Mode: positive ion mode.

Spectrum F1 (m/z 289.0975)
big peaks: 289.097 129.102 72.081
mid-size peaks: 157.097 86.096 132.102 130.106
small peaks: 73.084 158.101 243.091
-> Best ion formula, uncertain: C18H13N2O2+. RT = 3.7 min

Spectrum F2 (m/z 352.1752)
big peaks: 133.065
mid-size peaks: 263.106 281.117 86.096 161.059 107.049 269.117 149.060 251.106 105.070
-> Ion C18H26NO6+, likely [M+NH4]+ of C18H22O6; structure open. Confidence 0.87. RT = 3.6 min.
Peaks: 105.070 C8H9+; 107.049 C7H7O+; 133.065 C9H9O+; 149.060 C9H9O2+; 161.059 C10H9O2+; 251.106 C17H15O2+; 263.106 C18H15O2+; 269.117 C17H17O3+; 281.117 C18H17O3+

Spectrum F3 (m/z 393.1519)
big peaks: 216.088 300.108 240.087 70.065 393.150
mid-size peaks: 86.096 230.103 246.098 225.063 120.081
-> Tentatively COC(=O)NC(C(=O)OC)C(O)Cc1c(C)nc2n(C)c3nc[nH]c3c(=O)n12 (C16H20N6O6, [M+H]+). Confidence 0.66. RT = 3.6 min.
Peaks: 70.065 C4H8N+; 86.096 C5H12N+; 120.081 C8H10N+; 216.088 C10H10N5O+; 230.103 C11H12N5O+; 240.087 C12H10N5O+; 246.098 C11H12N5O2+; 300.108 C14H14N5O3+; 393.150 C16H21N6O6+ (precursor)
Chance of each structure for C16H20N6O6 [M+H]+: COC(=O)NC(C(=O)OC)C(O)Cc1c(C)nc2n(C)c3nc[nH]c3c(=O)n12 66%; not listed 34%

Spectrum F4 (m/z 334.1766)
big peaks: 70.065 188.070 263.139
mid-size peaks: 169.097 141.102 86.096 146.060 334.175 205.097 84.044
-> [M+H]+ of C17H23N3O4; probably Ala-Pro-Phe, CC(N)C(=O)N1CCCC1C(=O)NC(Cc1ccccc1)C(=O)O or a near isomer. Confidence 0.73. RT = 3.7 min.
Peaks: 70.065 C4H8N+; 84.044 C4H6NO+; 86.096 C5H12N+; 141.102 C7H13N2O+; 146.060 C9H8NO+; 169.097 C8H13N2O2+; 188.070 C11H10NO2+; 205.097 C11H13N2O2+; 263.139 C14H19N2O3+; 334.175 C17H24N3O4+ (precursor)
Chance of each structure for C17H23N3O4 [M+H]+: Ala-Pro-Phe, CC(N)C(=O)N1CCCC1C(=O)NC(Cc1ccccc1)C(=O)O 73%; not listed 27%

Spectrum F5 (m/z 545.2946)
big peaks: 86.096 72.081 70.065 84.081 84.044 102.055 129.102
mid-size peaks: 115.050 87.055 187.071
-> Best ion formula, uncertain: C23H41N6O9+. A better scan would help confirm this. Confidence 0.64. RT = 3.6 min.
Peaks: 70.065 C4H8N+; 72.081 C4H10N+; 84.044 C4H6NO+; 84.081 C5H10N+; 86.096 C5H12N+; 87.055 C3H7N2O+; 102.055 C4H8NO2+; 115.050 C4H7N2O2+; 129.102 C6H13N2O+; 187.071 C7H11N2O4+

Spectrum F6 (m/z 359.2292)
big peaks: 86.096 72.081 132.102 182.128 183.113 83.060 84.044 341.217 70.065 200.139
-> Tentatively Gln-Val-Leu, CC(C)CC(NC(=O)C(NC(=O)C(N)CCC(N)=O)C(C)C)C(=O)O or a related isomer (C16H30N4O5, [M+H]+). Confidence 0.52. RT = 3.6 min.
Peaks: 70.065 C4H8N+; 72.081 C4H10N+; 83.060 C4H7N2+; 84.044 C4H6NO+; 86.096 C5H12N+; 132.102 C6H14NO2+; 182.128 C9H16N3O+; 183.113 C9H15N2O2+; 200.139 C9H18N3O2+; 341.217 C16H29N4O4+
Chance of each structure for C16H30N4O5 [M+H]+: Gln-Val-Leu, CC(C)CC(NC(=O)C(NC(=O)C(N)CCC(N)=O)C(C)C)C(=O)O 26%; Gln-Val-Ile, CCC(C)C(NC(=O)C(NC(=O)C(N)CCC(N)=O)C(C)C)C(=O)O 7%; not listed 67%

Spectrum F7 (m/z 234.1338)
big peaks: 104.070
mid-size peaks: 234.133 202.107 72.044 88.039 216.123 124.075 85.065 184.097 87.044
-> Tentatively Methyl pantothenate, COC(=O)CCNC(=O)C(O)C(C)(C)CO (C10H19NO5, [M+H]+). Class: Carboxylic acids and derivatives. Confidence 0.65. RT = 3.6 min.
Peaks: 72.044 C3H6NO+; 85.065 C5H9O+; 87.044 C4H7O2+; 88.039 C3H6NO2+; 104.070 C4H10NO2+; 124.075 C7H10NO+; 184.097 C9H14NO3+; 202.107 C9H16NO4+; 216.123 C10H18NO4+; 234.133 C10H20NO5+ (precursor)
Chance of each structure for C10H19NO5 [M+H]+: Methyl pantothenate, COC(=O)CCNC(=O)C(O)C(C)(C)CO 65%; not listed 35%

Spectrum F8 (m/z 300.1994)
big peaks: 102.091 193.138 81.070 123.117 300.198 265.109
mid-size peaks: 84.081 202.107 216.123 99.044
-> Fragments with one fitting formula: 123.117 C9H15+, 102.091 C5H12NO+, 99.044 C5H7O2+, 84.081 C5H10N+, 81.070 C6H9+. RT = 3.7 min

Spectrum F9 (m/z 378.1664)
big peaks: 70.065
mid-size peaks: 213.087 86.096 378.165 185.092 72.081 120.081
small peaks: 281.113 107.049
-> [M+H]+ of C18H23N3O6; probably Pro-Asp-Phe, O=C(O)CC(NC(=O)C1CCCN1)C(=O)NC(Cc1ccccc1)C(=O)O or a near isomer. Confidence 0.75. RT = 3.6 min.
Peaks: 70.065 C4H8N+; 72.081 C4H10N+; 86.096 C5H12N+; 107.049 C7H7O+; 120.081 C8H10N+; 185.092 C8H13N2O3+; 213.087 C9H13N2O4+; 281.113 C13H17N2O5+; 378.165 C18H24N3O6+ (precursor)
Chance of each structure for C18H23N3O6 [M+H]+: Pro-Asp-Phe, O=C(O)CC(NC(=O)C1CCCN1)C(=O)NC(Cc1ccccc1)C(=O)O 75%; not listed 25%

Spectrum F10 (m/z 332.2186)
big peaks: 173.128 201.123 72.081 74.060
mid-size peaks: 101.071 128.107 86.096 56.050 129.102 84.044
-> Ion C15H30N3O5+, likely [M+H]+ of C15H29N3O5; structure open. Confidence 0.96. RT = 3.6 min.
Peaks: 56.050 C3H6N+; 72.081 C4H10N+; 74.060 C3H8NO+; 84.044 C4H6NO+; 86.096 C5H12N+; 101.071 C4H9N2O+; 128.107 C7H14NO+; 129.102 C6H13N2O+; 173.128 C8H17N2O2+; 201.123 C9H17N2O3+
Chance of each structure for C15H29N3O5 [M+H]+: Thr-Val-Leu, CC(C)CC(NC(=O)C(NC(=O)C(N)C(C)O)C(C)C)C(=O)O 20%; Thr-Val-Ile, CCC(C)C(NC(=O)C(NC(=O)C(N)C(C)O)C(C)C)C(=O)O 14%; not listed 66%

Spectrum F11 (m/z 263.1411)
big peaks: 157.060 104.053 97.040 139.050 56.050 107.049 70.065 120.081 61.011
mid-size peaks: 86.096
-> Ion C11H23N2O3S+, likely [M+H]+ of C11H22N2O3S; structure open. Confidence 0.99. RT = 3.6 min.
Peaks: 56.050 C3H6N+; 61.011 C2H5S+; 70.065 C4H8N+; 86.096 C5H12N+; 97.040 C4H5N2O+; 104.053 C4H10NS+; 107.049 C7H7O+; 120.081 C8H10N+; 139.050 C6H7N2O2+; 157.060 C6H9N2O3+
Chance of each structure for C11H22N2O3S [M+H]+: methionylisoleucine, CCC(C)C(NC(=O)C(N)CCSC)C(=O)O 8%; Met-Leu, CSCCC(N)C(=O)NC(CC(C)C)C(=O)O 8%; not listed 84%

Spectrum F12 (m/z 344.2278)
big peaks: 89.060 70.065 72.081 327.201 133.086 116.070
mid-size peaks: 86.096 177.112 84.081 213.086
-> Ion formula C14H34NO8+; adduct and structure open. A better scan would help confirm this. Confidence 0.97. RT = 3.7 min.
Peaks: 89.060 C4H9O2+; 133.086 C6H13O3+; 177.112 C8H17O4+; 327.201 C14H31O8+

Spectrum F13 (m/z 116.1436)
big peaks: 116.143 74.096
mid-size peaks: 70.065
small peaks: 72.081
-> Ion C7H18N+, likely [M+H]+ of C7H17N; structure open. Confidence 0.88. RT = 3.6 min.
Peaks: 72.081 C4H10N+; 74.096 C4H12N+; 116.143 C7H18N+ (precursor)

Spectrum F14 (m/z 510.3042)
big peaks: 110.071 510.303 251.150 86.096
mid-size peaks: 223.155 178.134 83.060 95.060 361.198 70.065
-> Ion C23H40N7O6+, likely [M+H]+ of C23H39N7O6; structure open. Confidence 0.75. RT = 3.7 min.
Peaks: 70.065 C4H8N+; 83.060 C4H7N2+; 86.096 C5H12N+; 95.060 C5H7N2+; 110.071 C5H8N3+; 178.134 C10H16N3+; 223.155 C11H19N4O+; 251.150 C12H19N4O2+; 361.198 C17H25N6O3+; 510.303 C23H40N7O6+ (precursor)

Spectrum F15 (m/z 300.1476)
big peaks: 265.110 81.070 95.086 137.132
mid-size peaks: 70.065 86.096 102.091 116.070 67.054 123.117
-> Best ion formula, uncertain: C11H26NO6S+. A better scan would help confirm this. Confidence 0.70. RT = 3.7 min.
Peaks: 67.054 C5H7+; 81.070 C6H9+; 95.086 C7H11+; 123.117 C9H15+; 137.132 C10H17+; 265.110 C11H21O5S+

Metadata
Organism: Mus musculus
Instrument: Q Exactive
Data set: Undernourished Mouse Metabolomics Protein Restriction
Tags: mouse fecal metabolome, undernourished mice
